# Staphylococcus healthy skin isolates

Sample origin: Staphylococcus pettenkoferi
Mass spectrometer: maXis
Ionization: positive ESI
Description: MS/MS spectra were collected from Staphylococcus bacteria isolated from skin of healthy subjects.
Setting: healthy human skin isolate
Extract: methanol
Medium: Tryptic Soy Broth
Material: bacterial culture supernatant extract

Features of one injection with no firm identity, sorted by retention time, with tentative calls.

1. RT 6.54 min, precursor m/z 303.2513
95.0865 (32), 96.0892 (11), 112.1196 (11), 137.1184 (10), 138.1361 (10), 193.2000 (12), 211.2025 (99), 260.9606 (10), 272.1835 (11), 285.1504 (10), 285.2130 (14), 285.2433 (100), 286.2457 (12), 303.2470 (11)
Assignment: Ion formula C17H35O4+; adduct and structure open. A better scan would help confirm this. Much of the strong signal is not assigned to this ion.

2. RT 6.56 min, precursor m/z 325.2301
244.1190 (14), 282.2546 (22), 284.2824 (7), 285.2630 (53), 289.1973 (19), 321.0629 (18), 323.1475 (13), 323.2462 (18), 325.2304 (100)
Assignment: Ion formula probably C17H34NaO4+. Another ion of the same compound would help confirm this. Much of the strong signal is not assigned to this ion.

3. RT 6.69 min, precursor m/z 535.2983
176.9892 (16), 195.0018 (23, C3H9NaO6P+), 196.0021 (10), 279.2704 (7, C19H35O+), 283.1162 (7), 296.1527 (8), 341.1974 (8), 341.2996 (16), 342.2942 (11), 357.1231 (8), 363.2043 (7), 391.3067 (11), 443.2621 (12), 535.3005 (100, precursor)
Assignment: A weak lead: LPG 18:0, C24H49O9P, [M+Na]+. A better scan would help confirm this.

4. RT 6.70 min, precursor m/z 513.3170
229.0480 (3), 247.0580 (6), 341.3011 (100, C21H41O3+), 342.3090 (21), 421.2719 (6, C21H42O6P+ (loss of C3H8O3)), 477.2971 (11, C24H46O7P+ (loss of 2 H2O)), 478.3070 (4), 495.3065 (6, C24H48O8P+ (loss of H2O))
Assignment: Probably LPG 18:0, C24H49O9P, as [M+H]+.

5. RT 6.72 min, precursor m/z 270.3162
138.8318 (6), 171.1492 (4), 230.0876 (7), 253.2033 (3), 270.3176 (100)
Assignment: Ion formula probably C18H40N+.

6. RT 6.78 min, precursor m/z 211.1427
85.1017 (9, C6H13+), 86.0987 (7), 109.9684 (5), 127.0880 (6, C6H11N2O+ (loss of C5H8O)), 211.1439 (100, precursor)
Assignment: Ion formula probably C11H19N2O2+.

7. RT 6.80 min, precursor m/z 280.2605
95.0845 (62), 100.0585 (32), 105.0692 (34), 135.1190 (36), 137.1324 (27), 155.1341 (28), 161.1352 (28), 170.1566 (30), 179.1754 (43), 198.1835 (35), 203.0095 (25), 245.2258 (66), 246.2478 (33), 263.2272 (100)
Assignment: Ion formula probably C18H34NO+. Much of the strong signal is not assigned to this ion.

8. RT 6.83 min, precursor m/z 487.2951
263.0459 (38), 264.0427 (8), 319.0671 (5), 319.1076 (36, C17H20O4P+), 320.1113 (6), 375.1706 (70, C21H28O4P+), 376.0986 (3), 376.1728 (18), 431.2316 (83, C25H36O4P+ (loss of C4H8)), 432.2350 (23), 433.2447 (4, C25H38O4P+ (loss of C4H6)), 449.2519 (3), 487.2941 (100, precursor)
Assignment: Tentatively CC(C)(C)c1cc2c(c(C(C)(C)C)c1)OP(=O)(O)Oc1c(cc(C(C)(C)C)cc1C(C)(C)C)C2 (C29H43O4P, [M+H]+). Class: Organic phosphoric acids and derivatives.
Possible structures for C29H43O4P [M+H]+ (probability): CC(C)(C)c1cc2c(c(C(C)(C)C)c1)OP(=O)(O)Oc1c(cc(C(C)(C)C)cc1C(C)(C)C)C2 (0.56); COP1(=O)Oc2c(cc(C(C)(C)C)cc2C(C)(C)C)-c2cc(C(C)(C)C)cc(C(C)(C)C)c2O1 (0.03); CC(C)(C)c1cc(C(C)(C)C)c2cc1Cc1cc(c(C(C)(C)C)cc1C(C)(C)C)OP(=O)(O)O2 (0.03); something else (0.38)

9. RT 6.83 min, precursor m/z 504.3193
263.0462 (33), 319.1086 (29, C17H20O4P+), 320.0254 (7), 355.2649 (8), 375.1715 (87, C21H28O4P+), 376.1581 (13), 376.1849 (18), 431.2074 (21), 431.2400 (23), 432.2361 (16), 487.2157 (11), 487.2938 (100, C29H44O4P+ (loss of NH3)), 488.3045 (29), 489.3137 (9)
Assignment: Ion formula probably C29H47NO4P+.
Possible structures for C29H43O4P [M+NH4]+ (probability): CC(C)(C)c1cc2c(c(C(C)(C)C)c1)OP(=O)(O)Oc1c(cc(C(C)(C)C)cc1C(C)(C)C)C2 (0.47); something else (0.53)

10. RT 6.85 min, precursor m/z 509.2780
155.0012 (2), 248.1682 (2), 302.1398 (3), 320.1154 (5), 321.1193 (4, C15H23NaO4P+), 376.1624 (2), 395.1984 (1), 453.0833 (2), 453.2190 (4, C25H35NaO4P+ (loss of C4H8)), 454.2159 (2), 493.2333 (2), 509.2785 (100, precursor)
Assignment: Tentatively CC(C)(C)c1cc2c(c(C(C)(C)C)c1)OP(=O)(O)Oc1c(cc(C(C)(C)C)cc1C(C)(C)C)C2 (C29H43O4P, [M+Na]+). Class: Organic phosphoric acids and derivatives. Another ion of the same compound would help confirm this.

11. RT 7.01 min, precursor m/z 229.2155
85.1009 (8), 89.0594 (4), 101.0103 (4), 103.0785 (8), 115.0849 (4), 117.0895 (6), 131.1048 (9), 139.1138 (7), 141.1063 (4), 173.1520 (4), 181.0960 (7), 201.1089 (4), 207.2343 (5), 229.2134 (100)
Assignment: Likely formula C14H28O2 ([M+H]+, ion C14H29O2+).

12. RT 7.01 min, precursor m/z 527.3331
93.0649 (4), 98.9848 (8, H4O4P+), 111.1205 (4), 173.0172 (5), 246.9987 (4), 247.0593 (4), 355.3197 (100, C22H43O3+), 356.3289 (31), 357.3372 (4), 436.2999 (4), 491.3092 (18, C25H48O7P+ (loss of 2 H2O)), 492.3231 (6), 509.3215 (6, C25H50O8P+ (loss of H2O)), 525.4662 (4)
Assignment: A weak lead: LPG 19:0, C25H51O9P, [M+H]+.

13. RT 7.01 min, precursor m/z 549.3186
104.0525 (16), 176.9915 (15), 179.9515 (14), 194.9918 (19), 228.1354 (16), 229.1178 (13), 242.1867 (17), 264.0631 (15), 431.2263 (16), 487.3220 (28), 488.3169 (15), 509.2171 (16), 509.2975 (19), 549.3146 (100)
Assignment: Ion formula probably C25H51NaO9P+. Another ion of the same compound would help confirm this.

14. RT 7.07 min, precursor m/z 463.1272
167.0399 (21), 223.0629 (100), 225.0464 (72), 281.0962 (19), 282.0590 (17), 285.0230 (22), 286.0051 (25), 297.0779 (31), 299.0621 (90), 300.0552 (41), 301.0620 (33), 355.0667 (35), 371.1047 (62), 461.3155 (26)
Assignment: Ion formula probably C23H22F3N2O3S+. A better scan would help confirm this.

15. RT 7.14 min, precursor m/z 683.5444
129.0538 (8), 263.1283 (7), 297.1072 (6), 338.9281 (6), 351.2522 (9), 353.2623 (100, C19H38NaO4+), 354.2708 (14), 355.2740 (6), 445.4642 (6), 490.3412 (7), 509.4230 (6, C29H58NaO5+), 551.3273 (6), 597.9544 (14), 639.9694 (6)
Assignment: Ion formula probably C38H76NaO8+. A better scan would help confirm this.

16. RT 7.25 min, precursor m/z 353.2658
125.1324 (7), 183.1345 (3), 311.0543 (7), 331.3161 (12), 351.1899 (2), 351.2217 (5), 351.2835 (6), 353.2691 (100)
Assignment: Ion formula probably C19H38NaO4+. Another ion of the same compound would help confirm this.

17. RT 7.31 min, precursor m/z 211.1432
86.0967 (10, C5H12N+), 98.0588 (12, C5H8NO+), 169.0732 (4), 183.1430 (1), 211.1438 (100, precursor)
Assignment: Likely formula C11H18N2O2 ([M+H]+, ion C11H19N2O2+). Class: Carboxylic acids and derivatives.
Possible structures for C11H18N2O2 [M+H]+ (probability): Cyclo(proline-leucine), CC(C)CC1NC(=O)C2CCCN2C1=O (0.36); something else (0.64)

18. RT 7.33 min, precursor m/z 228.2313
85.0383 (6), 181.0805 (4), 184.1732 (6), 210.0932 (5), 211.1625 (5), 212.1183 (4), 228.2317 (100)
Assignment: Ion formula probably C14H30NO+. A better scan would help confirm this.

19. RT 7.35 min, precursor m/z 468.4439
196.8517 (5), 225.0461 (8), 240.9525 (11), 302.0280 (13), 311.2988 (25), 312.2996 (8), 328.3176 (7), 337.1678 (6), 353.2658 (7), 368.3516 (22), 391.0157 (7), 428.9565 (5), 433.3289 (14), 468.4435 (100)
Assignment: Ion formula probably C29H58NO3+. A better scan would help confirm this.

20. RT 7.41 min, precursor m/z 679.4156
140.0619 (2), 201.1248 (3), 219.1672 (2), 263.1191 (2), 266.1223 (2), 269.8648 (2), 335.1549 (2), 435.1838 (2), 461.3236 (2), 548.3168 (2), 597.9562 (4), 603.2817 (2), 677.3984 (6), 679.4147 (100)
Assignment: Ion formula probably C39H60NaO8+. Another ion of the same compound would help confirm this.

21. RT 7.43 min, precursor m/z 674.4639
163.1067 (28), 267.1233 (91, C14H19O5+), 268.1212 (22), 323.1834 (100, C18H27O5+), 324.1922 (47), 415.1734 (31), 416.1778 (20), 433.1810 (30, C23H29O8+), 434.1945 (24), 471.2317 (39), 545.3070 (70, C31H45O8+), 546.3129 (27), 601.3651 (20), 674.4717 (20)
Assignment: Likely formula C39H60O8 ([M+NH4]+, ion C39H64NO8+). Class: Benzene and substituted derivatives.
Possible structures for C39H60O8 [M+NH4]+ (probability): CC(C)(C)c1cc(CCC(=O)OCC(CO)(CO)COC(=O)CCc2cc(C(C)(C)C)c(O)c(C(C)(C)C)c2)cc(C(C)(C)C)c1O (0.49); something else (0.51)

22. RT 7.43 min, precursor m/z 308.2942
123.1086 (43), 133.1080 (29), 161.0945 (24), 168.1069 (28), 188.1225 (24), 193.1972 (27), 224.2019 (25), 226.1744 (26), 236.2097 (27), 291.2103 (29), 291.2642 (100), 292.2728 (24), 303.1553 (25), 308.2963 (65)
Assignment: Ion formula probably C20H38NO+. A better scan would help confirm this. Much of the strong signal is not assigned to this ion.

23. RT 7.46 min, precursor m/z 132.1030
86.0807 (24), 86.0965 (91, C5H12N+ (loss of CH2O2)), 132.1024 (100, precursor)
Assignment: Likely formula C6H13NO2 ([M+H]+, ion C6H14NO2+). A better scan would help confirm this.
Possible structures for C6H13NO2 [M+H]+ (probability): Isoleucine, CCC(C)C(N)C(=O)O (0.28); Leucine, CC(C)CC(N)C(=O)O (0.03); something else (0.69)

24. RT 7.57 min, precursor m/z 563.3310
176.9867 (9), 177.0482 (4), 194.9974 (12), 196.0097 (4), 269.0381 (14), 327.1205 (4), 369.3351 (17, C23H45O3+), 370.3101 (3), 467.9810 (4), 471.2935 (6), 489.2924 (4), 490.2832 (4), 561.3076 (3), 563.3305 (100, precursor)
Assignment: Ion formula probably C26H53NaO9P+. Another ion of the same compound would help confirm this.

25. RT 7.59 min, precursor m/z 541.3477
155.0110 (3), 369.3351 (100, C23H45O3+), 370.3377 (24), 371.3347 (5), 449.2980 (5, C23H46O6P+ (loss of C3H8O3)), 505.3247 (11, C26H50O7P+ (loss of 2 H2O)), 506.3283 (4), 523.3367 (8, C26H52O8P+ (loss of H2O))
Assignment: A weak lead: LPG 20:0, C26H53O9P, [M+H]+.

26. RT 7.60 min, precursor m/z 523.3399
155.0131 (34), 222.1620 (16), 295.2849 (18), 326.9723 (14), 369.2831 (20), 369.3394 (100, C23H45O3+), 370.3320 (33), 409.1537 (5), 449.2950 (17), 505.3716 (18), 509.3971 (15), 521.4374 (8)
Assignment: A weak lead: LPG 20:0, C26H53O9P, [M+H-H2O]+. Another ion of the same compound would help confirm this.

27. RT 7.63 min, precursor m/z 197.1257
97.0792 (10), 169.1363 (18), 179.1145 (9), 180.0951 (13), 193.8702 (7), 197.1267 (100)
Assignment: Ion formula probably C10H17N2O2+. A better scan would help confirm this.

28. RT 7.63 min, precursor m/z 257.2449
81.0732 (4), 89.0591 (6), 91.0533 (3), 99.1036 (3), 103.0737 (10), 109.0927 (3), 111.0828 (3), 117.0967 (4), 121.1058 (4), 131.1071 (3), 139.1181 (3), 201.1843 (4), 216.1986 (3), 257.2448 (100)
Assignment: Ion formula probably C16H33O2+.

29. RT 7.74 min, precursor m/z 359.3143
81.0690 (7, C6H9+), 95.0874 (8), 97.1024 (14, C7H13+), 109.1002 (7, C8H13+), 123.1053 (7), 123.1198 (7), 137.1324 (9, C10H17+), 249.2568 (14, C18H33+), 267.2670 (100, C18H35O+ (loss of C3H8O3)), 268.2715 (15), 285.2772 (15, C18H37O2+ (loss of C3H6O2)), 341.3042 (94, C21H41O3+ (loss of H2O)), 342.3058 (28), 359.3171 (7, precursor)
Assignment: Probably MG 18:0, C21H42O4, as [M+H]+.
